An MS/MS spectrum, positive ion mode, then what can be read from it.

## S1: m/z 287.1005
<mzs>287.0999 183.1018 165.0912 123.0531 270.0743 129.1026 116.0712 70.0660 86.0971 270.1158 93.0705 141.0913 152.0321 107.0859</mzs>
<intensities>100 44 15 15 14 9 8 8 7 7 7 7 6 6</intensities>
<assignment>"C13H16N2NaO4+ precursor" "C10H15O3+" "C10H13O2+" "C4H8N2NaO+" "C13H13NNaO4+" "C6H13N2O+" "C5H10NO2+" "C4H8N+" "C5H12N+" "" "C7H9+" "C8H13O2+" "C5H7NNaO3+" "C8H11+"</assignment>
Interpretation: [M+Na]+ of C13H16N2O4; best candidate, uncertain: Phenylacetylglutamine, NC(=O)CCC(NC(=O)Cc1ccccc1)C(=O)O. Likely class: Carboxylic acids and derivatives. Confidence 0.69. Elutes at 122 s.
Possible structures for C13H16N2O4 [M+Na]+ (probability): Phenylacetylglutamine, NC(=O)CCC(NC(=O)Cc1ccccc1)C(=O)O, p=69%; not listed, p=31%

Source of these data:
Organism or sample type: Homo sapiens
MS platform: Q Exactive
Study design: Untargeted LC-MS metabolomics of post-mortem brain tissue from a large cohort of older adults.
This injection: material: brain tissue
Study: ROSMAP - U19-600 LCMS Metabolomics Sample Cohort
